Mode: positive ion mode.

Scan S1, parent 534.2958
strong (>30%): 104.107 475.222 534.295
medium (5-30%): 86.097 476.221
Probably LPC 16:0, C24H50NO7P, as [M+K]+. Observed at 9.6 min.
Peaks:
- 86.097: C5H12N+
- 104.107: C5H14NO+
- 475.222: C21H41KO7P+
- 476.221: C20H40KNO7P+
- 534.295: C24H50KNO7P+ precursor

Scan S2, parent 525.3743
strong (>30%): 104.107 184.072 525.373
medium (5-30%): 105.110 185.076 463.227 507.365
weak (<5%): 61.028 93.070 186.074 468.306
Composition C26H55NO7P+; not identified further. Class: Glycerophospholipids. What was isolated is the M+1 isotope of that ion. Observed at 9.7 min.

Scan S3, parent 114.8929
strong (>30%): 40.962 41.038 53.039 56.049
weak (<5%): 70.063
Unknown. Observed at 10.0 min.

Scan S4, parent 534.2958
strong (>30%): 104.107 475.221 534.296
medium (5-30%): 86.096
Probably LPC 16:0, C24H50NO7P, as [M+K]+. Observed at 10.2 min.
Peaks:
- 86.096: C5H12N+
- 104.107: C5H14NO+
- 475.221: C21H41KO7P+
- 534.296: C24H50KNO7P+ precursor

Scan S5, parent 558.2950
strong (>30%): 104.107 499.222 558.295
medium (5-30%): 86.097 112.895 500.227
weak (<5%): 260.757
Tentatively the lipid LPC 18:2 (C26H50NO7P, [M+K]+). Observed at 10.2 min.
Peaks:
- 86.097: C5H12N+
- 104.107: C5H14NO+
- 499.222: C23H41KO7P+
- 558.295: C26H50KNO7P+ precursor

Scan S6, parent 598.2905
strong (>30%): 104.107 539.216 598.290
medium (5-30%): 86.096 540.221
Neutral losses: C3H9N to 539.216. By mass alone: 104.107 C5H14NO+, 86.096 C5H12N+. Often a marker: 104.107 (choline); isomers are possible. Observed at 10.2 min.

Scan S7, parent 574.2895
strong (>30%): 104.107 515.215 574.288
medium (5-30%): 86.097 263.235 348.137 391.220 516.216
Neutral losses: C3H9N to 515.215. By mass alone: 104.107 C5H14NO+, 86.097 C5H12N+. Often a marker: 104.107 (choline); isomers are possible. Observed at 10.3 min.

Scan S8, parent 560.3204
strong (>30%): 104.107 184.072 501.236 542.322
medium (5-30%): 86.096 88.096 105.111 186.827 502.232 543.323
By mass alone: 104.107 C5H14NO+, 86.096 C5H12N+. Often a marker: 104.107 (choline); isomers are possible. Observed at 10.3 min.

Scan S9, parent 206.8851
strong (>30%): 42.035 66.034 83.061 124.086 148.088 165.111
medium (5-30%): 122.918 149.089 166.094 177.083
No annotation. Observed at 10.4 min.

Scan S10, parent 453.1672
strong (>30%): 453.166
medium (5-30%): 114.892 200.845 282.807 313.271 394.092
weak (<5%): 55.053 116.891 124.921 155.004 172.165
Neutral losses: C3H9N to 394.092. By mass alone: 55.053 C4H7+. Observed at 10.5 min.

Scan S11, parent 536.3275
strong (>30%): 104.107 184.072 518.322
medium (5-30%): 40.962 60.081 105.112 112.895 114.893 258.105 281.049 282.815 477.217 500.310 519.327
By mass alone: 104.107 C5H14NO+, 60.081 C3H10N+. Often a marker: 104.107 (choline); isomers are possible. Observed at 10.5 min.

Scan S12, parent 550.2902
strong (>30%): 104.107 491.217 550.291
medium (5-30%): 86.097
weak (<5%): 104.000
Neutral losses: C3H9N to 491.217. By mass alone: 104.107 C5H14NO+, 86.097 C5H12N+. Often a marker: 104.107 (choline); isomers are possible. Observed at 10.6 min.

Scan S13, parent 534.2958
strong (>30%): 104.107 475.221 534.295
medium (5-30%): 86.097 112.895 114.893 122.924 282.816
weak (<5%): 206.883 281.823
Neutral losses: C3H9N to 475.221. By mass alone: 104.107 C5H14NO+, 86.097 C5H12N+. Often a marker: 104.107 (choline), 86.097 (leucine or isoleucine immonium); isomers are possible. Candidate ion formulas, none certain: C29H45NO6P+ 0.15. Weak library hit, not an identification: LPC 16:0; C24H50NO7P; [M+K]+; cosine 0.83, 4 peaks. Observed at 10.7 min.

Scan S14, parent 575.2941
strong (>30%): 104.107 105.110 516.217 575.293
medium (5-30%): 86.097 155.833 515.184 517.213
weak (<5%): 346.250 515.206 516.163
By mass alone: 104.107 C5H14NO+, 86.097 C5H12N+. Often a marker: 104.107 (choline); isomers are possible. Observed at 10.7 min.

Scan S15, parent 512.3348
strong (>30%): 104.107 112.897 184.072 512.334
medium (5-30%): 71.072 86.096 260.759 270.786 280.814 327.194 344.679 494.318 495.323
Tentatively the lipid LPC 16:0;O (C24H50NO8P, [M+H]+). Observed at 10.8 min.
Peaks:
- 86.096: C5H12N+
- 104.107: C5H14NO+
- 184.072: C5H15NO4P+
- 327.194: C14H32O6P+
- 512.334: C24H51NO8P+ precursor

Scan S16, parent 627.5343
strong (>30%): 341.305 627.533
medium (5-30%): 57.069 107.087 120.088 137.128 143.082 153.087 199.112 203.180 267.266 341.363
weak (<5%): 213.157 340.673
Best ion formula, uncertain: C41H71O4+. Observed at 11.1 min.
Peaks:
- 57.069: C4H9+
- 199.112: C14H15O+
- 203.180: C15H23+
- 267.266: C18H35O+
- 341.305: C21H41O3+
- 627.533: C41H71O4+ precursor

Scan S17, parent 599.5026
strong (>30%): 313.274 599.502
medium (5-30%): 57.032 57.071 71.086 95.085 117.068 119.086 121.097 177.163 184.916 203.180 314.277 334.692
By mass alone: 119.086 C9H11+, 95.085 C7H11+, 71.086 C5H11+, 57.071 C4H9+, 57.032 C3H5O+. Observed at 11.4 min.

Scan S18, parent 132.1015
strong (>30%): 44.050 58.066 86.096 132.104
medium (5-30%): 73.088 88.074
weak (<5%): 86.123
Neutral losses: CH2O2 to 86.096. Candidate ion formulas, none certain: C6H14NO2+ 0.78. If right, neutral C6H13NO2, [M+H]+. Under C6H14NO2+: fragments: 86.096 C5H12N+, 58.066 C3H8N+, 44.050 C2H6N+. Observed at 11.5 min.

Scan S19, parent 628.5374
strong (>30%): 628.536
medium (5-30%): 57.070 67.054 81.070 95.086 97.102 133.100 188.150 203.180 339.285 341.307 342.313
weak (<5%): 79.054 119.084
By mass alone: 97.102 C7H13+, 95.086 C7H11+, 81.070 C6H9+, 57.070 C4H9+. Observed at 11.5 min.

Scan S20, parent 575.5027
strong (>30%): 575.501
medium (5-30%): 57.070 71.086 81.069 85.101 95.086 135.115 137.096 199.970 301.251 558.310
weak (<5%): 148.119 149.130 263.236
Best ion formula, uncertain: C37H67O4+. Class: Glycerolipids. Observed at 11.6 min.
Peaks:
- 57.070: C4H9+
- 71.086: C5H11+
- 81.069: C6H9+
- 85.101: C6H13+
- 95.086: C7H11+
- 135.115: C10H15+
- 137.096: C9H13O+
- 263.236: C18H31O+
- 301.251: C21H33O+
- 575.501: C37H67O4+ precursor

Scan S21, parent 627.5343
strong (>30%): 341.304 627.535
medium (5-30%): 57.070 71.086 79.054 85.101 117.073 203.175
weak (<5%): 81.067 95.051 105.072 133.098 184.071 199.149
By mass alone: 85.101 C6H13+, 71.086 C5H11+, 57.070 C4H9+. Observed at 11.7 min.

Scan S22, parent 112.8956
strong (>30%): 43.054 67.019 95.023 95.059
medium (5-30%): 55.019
No confident match or formula. Observed at 11.7 min.

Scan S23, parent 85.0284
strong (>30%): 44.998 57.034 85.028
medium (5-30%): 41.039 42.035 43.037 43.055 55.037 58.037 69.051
Neutral losses: CO to 57.034, CO2 to 41.039. By mass alone: 57.034 C3H5O+, 41.039 C3H5+. Observed at 11.9 min.

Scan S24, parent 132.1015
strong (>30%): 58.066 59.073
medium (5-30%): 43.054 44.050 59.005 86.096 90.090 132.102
Tentatively Leucine, CC(C)CC(N)C(=O)O or a related isomer (C6H13NO2, [M+H]+). Class: Carboxylic acids and derivatives. A better scan would help confirm this. Observed at 12.2 min.
Candidates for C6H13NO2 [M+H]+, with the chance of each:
- Leucine, CC(C)CC(N)C(=O)O: 0.52
- not listed: 0.48
Peaks:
- 43.054: C3H7+
- 44.050: C2H6N+
- 58.066: C3H8N+
- 86.096: C5H12N+
- 90.090: C4H12NO+
- 132.102: C6H14NO2+ precursor

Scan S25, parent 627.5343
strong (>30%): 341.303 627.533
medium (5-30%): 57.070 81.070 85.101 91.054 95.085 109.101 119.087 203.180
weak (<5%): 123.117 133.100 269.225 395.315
Likely formula C41H72O5 ([M+H-H2O]+, ion C41H71O4+). Class: Glycerolipids. Observed at 12.3 min.
Peaks:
- 57.070: C4H9+
- 81.070: C6H9+
- 85.101: C6H13+
- 91.054: C7H7+
- 95.085: C7H11+
- 109.101: C8H13+
- 123.117: C9H15+
- 133.100: C10H13+
- 203.180: C15H23+
- 269.225: C20H29+
- 341.303: C21H41O3+
- 395.315: C24H43O4+
- 627.533: C41H71O4+ precursor

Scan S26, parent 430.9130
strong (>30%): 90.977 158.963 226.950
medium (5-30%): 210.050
Reads as inorganic or metal-containing ion. Observed at 12.9 min.

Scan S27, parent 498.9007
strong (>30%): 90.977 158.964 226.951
Probably not a sample metabolite as such: salt cluster ion, C7H3O10F6Na6+. Observed at 13.0 min.

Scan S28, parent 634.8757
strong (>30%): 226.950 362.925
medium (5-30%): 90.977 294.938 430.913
Reads as inorganic or metal-containing ion. Observed at 13.1 min.

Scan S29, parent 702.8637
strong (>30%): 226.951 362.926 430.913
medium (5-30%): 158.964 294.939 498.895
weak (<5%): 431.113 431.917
Probably not a sample metabolite as such: salt cluster ion, C10H6O16F6Na9+. Observed at 13.1 min.

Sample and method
Sample origin: Homo sapiens
Acquired on: 6545 Q-TOF LC/MS
Project: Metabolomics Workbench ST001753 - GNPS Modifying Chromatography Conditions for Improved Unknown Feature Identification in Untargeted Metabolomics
